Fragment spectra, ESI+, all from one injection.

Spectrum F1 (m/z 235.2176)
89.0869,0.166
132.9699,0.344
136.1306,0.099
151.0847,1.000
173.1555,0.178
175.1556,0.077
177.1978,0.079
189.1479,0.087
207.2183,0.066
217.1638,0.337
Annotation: Tentative composition C15H27N2+. This scan alone may not settle the call. Much of the strong signal is not assigned to this ion. Retention 3.8 min.

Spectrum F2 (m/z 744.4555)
105.0702,0.949 C8H9+
121.0653,1.000 C8H9O+
131.0859,0.163 C10H11+
133.0864,0.892 C6H13O3+
147.0811,0.249 C10H11O+
149.0967,0.134 C10H13O+
165.0917,0.125 C10H13O2+
177.1129,0.185 C8H17O4+
225.1283,0.150 C16H17O+
269.1547,0.340 C18H21O2+
Annotation: C38H66NO13+; most likely C38H62O13 as [M+NH4]+. No structure assigned. Retention 3.8 min.
Ranked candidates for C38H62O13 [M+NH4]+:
- OCCOCCOCCOCCOCCOCCOCCOCCOCCOCCOCCOCCOc1ccc(CCc2ccccc2)cc1 (in silico): 0.09
- CC(c1ccccc1)c1ccc(OCCOCCOCCOCCOCCOCCOCCOCCOCCOCCOCCOCCO)cc1 (in silico): 0.04
- OCCOCCOCCOCCOCCOCCOCCOCCOCCOCCOCCOCCOc1ccccc1CCc1ccccc1 (in silico): 0.03
- not listed: 0.84

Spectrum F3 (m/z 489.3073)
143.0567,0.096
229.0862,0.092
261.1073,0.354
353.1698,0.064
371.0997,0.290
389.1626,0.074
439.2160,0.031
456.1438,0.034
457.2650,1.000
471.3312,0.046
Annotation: Tentative composition C25H45O9+. This scan alone may not settle the call. Much of the strong signal is not assigned to this ion. Retention 4.0 min.

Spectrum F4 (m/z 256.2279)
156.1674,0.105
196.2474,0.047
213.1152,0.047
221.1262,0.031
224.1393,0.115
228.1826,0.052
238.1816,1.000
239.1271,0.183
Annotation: Tentative composition C15H30NO2+. Much of the strong signal is not assigned to this ion. Retention 4.0 min.

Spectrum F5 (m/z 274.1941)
238.2175,1.000 C15H28NO+
274.1949,0.710 C15H29ClNO+ precursor
Annotation: Tentative composition C15H29ClNO+. This scan alone may not settle the call. Retention 4.1 min.

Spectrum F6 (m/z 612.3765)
105.0702,0.879 C8H9+
121.0652,1.000 C8H9O+
131.0856,0.145 C10H11+
133.0864,0.957 C6H13O3+
147.0812,0.214 C10H11O+
149.0963,0.172 C10H13O+
165.0913,0.272 C10H13O2+
177.1128,0.191 C8H17O4+
225.1270,0.143
269.1544,0.389 C18H21O2+
Annotation: C32H54NO10+; most likely C32H50O10 as [M+NH4]+. No structure assigned. Retention 4.1 min.
Ranked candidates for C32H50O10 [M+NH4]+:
- CC(c1ccccc1)c1ccc(OCCOCCOCCOCCOCCOCCOCCOCCOCCO)cc1 (in silico): 0.09
- OCCOCCOCCOCCOCCOCCOCCOCCOCCOc1ccccc1CCc1ccccc1 (in silico): 0.03
- not listed: 0.88

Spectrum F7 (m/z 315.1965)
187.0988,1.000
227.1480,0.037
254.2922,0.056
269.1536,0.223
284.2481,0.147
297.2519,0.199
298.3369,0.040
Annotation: The ion is C20H27O3+. This scan alone may not settle the call. Much of the strong signal is not assigned to this ion. Retention 4.1 min.

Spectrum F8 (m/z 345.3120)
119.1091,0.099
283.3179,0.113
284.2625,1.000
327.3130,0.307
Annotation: Tentative composition C19H41N2O3+. This scan alone may not settle the call. Much of the strong signal is not assigned to this ion. Retention 4.3 min.

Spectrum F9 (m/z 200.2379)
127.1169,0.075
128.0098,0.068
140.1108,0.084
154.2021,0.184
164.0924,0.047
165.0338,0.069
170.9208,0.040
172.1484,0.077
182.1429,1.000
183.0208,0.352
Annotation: The ion is C13H30N+. Much of the strong signal is not assigned to this ion. Retention 4.3 min.

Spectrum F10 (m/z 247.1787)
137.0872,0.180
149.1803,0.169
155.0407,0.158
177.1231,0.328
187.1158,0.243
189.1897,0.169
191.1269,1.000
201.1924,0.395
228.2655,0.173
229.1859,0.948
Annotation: Tentative composition C13H24N2NaO+. This ion alone may not settle the call. Much of the strong signal is not assigned to this ion. Retention 4.3 min.

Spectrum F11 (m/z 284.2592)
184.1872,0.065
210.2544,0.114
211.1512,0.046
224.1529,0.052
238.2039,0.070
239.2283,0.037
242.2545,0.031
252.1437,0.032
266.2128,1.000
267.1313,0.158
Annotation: Tentative composition C17H34NO2+. Much of the strong signal is not assigned to this ion. Retention 4.3 min.

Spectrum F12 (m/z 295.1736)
100.1125,0.183
133.0654,0.283 C9H9O+
135.0810,1.000 C9H11O+
165.0376,0.344 C9H9OS+
167.0533,0.167 C9H11OS+
179.0533,0.178 C10H11OS+
195.1025,0.172
196.1059,0.154
277.1632,0.384 C17H25OS+
295.1768,0.159 C17H27O2S+ precursor
Annotation: Tentative composition C17H27O2S+. Retention 4.3 min.

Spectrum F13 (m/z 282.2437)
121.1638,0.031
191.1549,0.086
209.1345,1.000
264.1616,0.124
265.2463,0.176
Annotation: Tentative composition C17H32NO2+. This scan alone may not settle the call. Much of the strong signal is not assigned to this ion. Retention 4.4 min.

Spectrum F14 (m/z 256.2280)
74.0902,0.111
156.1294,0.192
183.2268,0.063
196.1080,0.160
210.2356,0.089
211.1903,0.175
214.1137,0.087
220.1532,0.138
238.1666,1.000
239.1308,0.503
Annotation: Tentative composition C15H30NO2+. Much of the strong signal is not assigned to this ion. Retention 4.4 min.

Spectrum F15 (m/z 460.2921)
101.0600,0.184 C5H9O2+
111.0444,0.628 C6H7O2+
129.0551,1.000 C6H9O3+
147.0658,0.296 C6H11O4+
197.1180,0.394 C11H17O3+
211.1338,0.683 C12H19O3+
215.1287,0.590 C11H19O4+
229.1444,0.777 C12H21O4+
425.2552,0.261 C23H37O7+
443.2657,0.442 C23H39O8+
Annotation: Tentatively CC1(C)COC(=O)CCCCC(=O)OCCCCCCOC(=O)CCCCC(=O)OC1 or a related isomer (C23H38O8, [M+NH4]+). Retention 4.5 min.
Ranked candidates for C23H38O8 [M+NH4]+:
- CC1(C)COC(=O)CCCCC(=O)OCCCCCCOC(=O)CCCCC(=O)OC1: 0.28
- CC1(C)CCOC(=O)CCCCC(=O)OCC(C)(C)COC(=O)CCCCC(=O)OC1 (in silico): 0.06
- not listed: 0.66

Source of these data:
Species: Homo sapiens
Instrument: LTQ Orbitrap Velos
Preparation in this study: Bligh-Dyer chloroform/methanol/water extraction with internal standards; reverse-phase CSH C18 LC-MS/MS on Velos Orbitrap, positive mode, 34 min gradient.
Treatment: SARS-CoV-2 infection (USA-WA1/2020)
Time: 24 h
Material: cells
Strain: HEK293T-ACE2
Study: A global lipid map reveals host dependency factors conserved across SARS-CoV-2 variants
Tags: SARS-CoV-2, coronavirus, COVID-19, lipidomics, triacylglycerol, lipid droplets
